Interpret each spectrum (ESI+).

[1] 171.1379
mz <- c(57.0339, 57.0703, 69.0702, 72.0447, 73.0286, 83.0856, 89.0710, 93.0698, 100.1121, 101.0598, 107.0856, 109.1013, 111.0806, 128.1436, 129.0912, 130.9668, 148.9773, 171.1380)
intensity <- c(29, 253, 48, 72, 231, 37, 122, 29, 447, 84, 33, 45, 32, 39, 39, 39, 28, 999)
Ion formula probably C10H19O2+. Elutes at 6.6 min.

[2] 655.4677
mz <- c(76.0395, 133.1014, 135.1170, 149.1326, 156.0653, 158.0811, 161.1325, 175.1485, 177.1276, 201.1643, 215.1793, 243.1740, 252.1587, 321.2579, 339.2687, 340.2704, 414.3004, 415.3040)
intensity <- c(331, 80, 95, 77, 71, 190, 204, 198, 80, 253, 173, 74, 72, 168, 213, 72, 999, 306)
Ion C39H63N2O6+, likely [M+NH4]+ of C39H59NO6; structure open. Likely class: Steroids and steroid derivatives. (p = 0.77). Elutes at 6.7 min.
Candidates for C39H59NO6 [M+NH4]+, with the chance of each: 0.10 CC(C)Cc1ccc(C(C)C(=O)OC2CCC3(C)C(C2)CC(O)C2C3CCC3(C)C(C(C)CCC(=O)NCC(=O)O)CCC23)cc1 (in silico) | 0.04 CC(C)Cc1ccc(C(C)C(=O)OC2CC3CC(O)CCC3(C)C3CCC4(C)C(C(C)CCC(=O)NCC(=O)O)CCC4C23)cc1 (in silico) | 0.86 other
Annotated peaks: 76.0395: C2H6NO2+ | 133.1014: C10H13+ | 135.1170: C10H15+ | 149.1326: C11H17+ | 156.0653: C7H10NO3+ | 158.0811: C7H12NO3+ | 161.1325: C12H17+ | 175.1485: C13H19+ | 177.1276: C12H17O+ | 201.1643: C15H21+ | 215.1793: C16H23+ | 243.1740: C17H23O+ | 252.1587: C14H22NO3+ | 321.2579: C24H33+ | 339.2687: C24H35O+ | 414.3004: C26H40NO3+

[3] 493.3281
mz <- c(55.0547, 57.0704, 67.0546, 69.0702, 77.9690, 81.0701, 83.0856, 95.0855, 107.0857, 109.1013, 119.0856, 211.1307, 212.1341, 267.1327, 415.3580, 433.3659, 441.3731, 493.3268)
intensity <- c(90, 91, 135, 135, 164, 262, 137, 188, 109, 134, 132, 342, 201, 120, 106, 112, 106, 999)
By mass alone: 119.0856 C9H11+, 109.1013 C8H13+, 107.0857 C8H11+, 95.0855 C7H11+, 83.0856 C6H11+, 81.0701 C6H9+, 69.0702 C5H9+, 67.0546 C5H7+, 57.0704 C4H9+, 55.0547 C4H7+. Elutes at 7.0 min.

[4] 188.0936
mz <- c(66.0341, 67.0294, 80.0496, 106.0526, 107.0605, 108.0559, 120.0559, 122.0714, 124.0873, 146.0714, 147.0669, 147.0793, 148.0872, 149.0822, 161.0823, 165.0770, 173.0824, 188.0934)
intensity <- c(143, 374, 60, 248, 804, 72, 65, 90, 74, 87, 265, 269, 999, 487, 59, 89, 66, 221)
Ion formula probably C9H10N5+. Possibly formed in the source. (p = 0.76). Elutes at 7.5 min.
Annotated peaks: 66.0341: C4H4N+ | 67.0294: C3H3N2+ | 80.0496: C5H6N+ | 106.0526: C6H6N2+• | 107.0605: C6H7N2+ | 120.0559: C6H6N3+ | 122.0714: C6H8N3+ | 146.0714: C8H8N3+ | 147.0669: C7H7N4+ | 147.0793: C8H9N3+• | 148.0872: C8H10N3+ | 149.0822: C7H9N4+ | 161.0823: C8H9N4+ | 188.0934: precursor

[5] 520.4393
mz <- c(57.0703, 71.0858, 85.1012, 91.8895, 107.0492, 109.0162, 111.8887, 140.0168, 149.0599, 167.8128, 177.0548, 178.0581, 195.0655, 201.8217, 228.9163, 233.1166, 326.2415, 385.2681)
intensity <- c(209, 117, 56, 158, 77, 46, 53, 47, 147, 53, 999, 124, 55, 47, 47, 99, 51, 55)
Candidate ion formulas, none certain: C29H62NO4S+ (58% of fragment height). If C29H62NO4S+: assigned ions: 107.0492 C7H7O+, 85.1012 C6H13+, 71.0858 C5H11+, 57.0703 C4H9+. Elutes at 7.5 min.

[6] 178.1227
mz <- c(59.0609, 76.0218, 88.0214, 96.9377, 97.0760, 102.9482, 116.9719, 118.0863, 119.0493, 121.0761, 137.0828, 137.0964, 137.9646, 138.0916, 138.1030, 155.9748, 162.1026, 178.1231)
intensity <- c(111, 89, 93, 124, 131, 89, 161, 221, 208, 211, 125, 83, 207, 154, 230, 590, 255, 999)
Ion formula probably C11H16NO+. Elutes at 8.3 min.

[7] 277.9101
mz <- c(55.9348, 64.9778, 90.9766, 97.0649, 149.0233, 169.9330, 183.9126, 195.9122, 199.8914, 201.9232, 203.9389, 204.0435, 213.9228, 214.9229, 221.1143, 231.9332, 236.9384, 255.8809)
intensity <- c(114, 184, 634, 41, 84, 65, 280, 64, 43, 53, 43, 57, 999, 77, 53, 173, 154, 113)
Reads as inorganic or metal-containing ion. (p = 0.80). Elutes at 8.4 min.

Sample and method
Species: Homo sapiens
Acquired on: Q Exactive
Study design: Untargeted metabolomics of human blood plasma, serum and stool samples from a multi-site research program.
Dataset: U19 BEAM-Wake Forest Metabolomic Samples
